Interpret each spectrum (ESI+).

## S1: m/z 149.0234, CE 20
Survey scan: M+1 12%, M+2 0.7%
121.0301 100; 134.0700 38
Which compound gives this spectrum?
Ion formula C8H5O3+; adduct and structure open. May be an in-source fragment. Elutes at 79 s.
Peak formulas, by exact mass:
  121.0301: C7H5O2+

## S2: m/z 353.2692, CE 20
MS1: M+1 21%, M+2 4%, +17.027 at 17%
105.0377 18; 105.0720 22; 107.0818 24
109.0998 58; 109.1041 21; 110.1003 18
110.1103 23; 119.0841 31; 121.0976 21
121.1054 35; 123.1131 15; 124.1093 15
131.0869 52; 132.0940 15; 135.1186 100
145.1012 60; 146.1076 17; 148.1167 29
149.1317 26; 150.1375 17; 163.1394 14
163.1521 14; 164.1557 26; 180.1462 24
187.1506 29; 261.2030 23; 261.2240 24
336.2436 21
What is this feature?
Ion formula probably C21H37O4+. Elutes at 119 s.

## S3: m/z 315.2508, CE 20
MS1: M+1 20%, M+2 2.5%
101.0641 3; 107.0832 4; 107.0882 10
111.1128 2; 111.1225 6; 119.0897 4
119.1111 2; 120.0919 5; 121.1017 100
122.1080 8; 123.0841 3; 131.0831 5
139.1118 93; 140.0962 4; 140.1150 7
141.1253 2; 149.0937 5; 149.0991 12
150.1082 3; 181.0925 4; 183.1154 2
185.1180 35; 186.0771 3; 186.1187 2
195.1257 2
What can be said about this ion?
C18H35O4+; most likely C18H34O4 as [M+H]+. No structure assigned. Class: Fatty Acyls. A better scan would help confirm this. Elutes at 137 s.
Possible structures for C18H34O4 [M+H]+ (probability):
  Dibutyl sebacate, CCCCOC(=O)CCCCCCCCC(=O)OCCCC: 21%
  10-octoxy-10-oxodecanoic acid, CCCCCCCCOC(=O)CCCCCCCCC(=O)O: 3%
  none of these: 76%
Peak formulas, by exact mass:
  139.1118: C9H15O+
  185.1180: C10H17O3+

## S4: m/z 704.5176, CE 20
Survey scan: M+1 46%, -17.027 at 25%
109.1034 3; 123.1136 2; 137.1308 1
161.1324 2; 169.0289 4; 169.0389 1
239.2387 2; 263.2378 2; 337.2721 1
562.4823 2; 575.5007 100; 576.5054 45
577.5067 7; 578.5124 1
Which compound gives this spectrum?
[M+NH4]+ of C38H71O8P; a weak lead is CCCCCC=CCC=CCCCCCCCC(=O)OC(COC(=O)CCCCCCCCCCCCCCC)COP(=O)(O)OC or something close to it. Class: Glycerophospholipids. Elutes at 242 s.
Possible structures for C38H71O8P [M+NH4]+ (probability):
  CCCCCC=CCC=CCCCCCCCC(=O)OC(COC(=O)CCCCCCCCCCCCCCC)COP(=O)(O)OC: 51%
  CCCCCC=CCC=CCCCCCCCC(=O)OCC(COP(=O)(O)OC)OC(=O)CCCCCCCCCCCCCCC (in silico): 5%
  CCCCCCC=CCC=CCCCCCCCC(=O)OC(COC(=O)CCCCCCCCCCCCCC)COP(=O)(O)OC: 3%
  none of these: 41%

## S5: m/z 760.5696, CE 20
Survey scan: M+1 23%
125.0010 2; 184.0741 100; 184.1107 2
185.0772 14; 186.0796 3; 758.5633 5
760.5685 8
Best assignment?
Likely the lipid PC 34:2 (C42H80NO8P, [M+H]+). What was isolated is the M+2 isotope of that ion. Elutes at 250 s.

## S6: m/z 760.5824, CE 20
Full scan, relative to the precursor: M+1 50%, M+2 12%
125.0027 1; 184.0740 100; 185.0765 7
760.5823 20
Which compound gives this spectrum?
C42H83NO8P+; most likely C42H82NO8P as [M+H]+. No structure assigned. Class: Glycerophospholipids. A better scan would help confirm this. Elutes at 271 s.

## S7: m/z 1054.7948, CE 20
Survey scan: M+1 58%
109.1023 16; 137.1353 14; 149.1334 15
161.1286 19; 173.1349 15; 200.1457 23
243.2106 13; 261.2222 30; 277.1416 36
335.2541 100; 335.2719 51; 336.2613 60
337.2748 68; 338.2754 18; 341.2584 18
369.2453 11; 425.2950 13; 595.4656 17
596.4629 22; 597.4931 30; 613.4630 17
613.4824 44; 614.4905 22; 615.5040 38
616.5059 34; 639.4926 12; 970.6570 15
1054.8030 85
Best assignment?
Small ions: 149.1334 C11H17+, 109.1023 C8H13+. Elutes at 367 s.

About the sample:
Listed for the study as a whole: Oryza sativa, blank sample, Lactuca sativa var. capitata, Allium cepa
Mass spectrometer: Waters Xevo G2 Q-Tof
Run details: cultivar: Berkeley; tissue: leaf, stem; organism: Lactuca sativa var. capitata; growth med: soil (promix and vermiculite)
Data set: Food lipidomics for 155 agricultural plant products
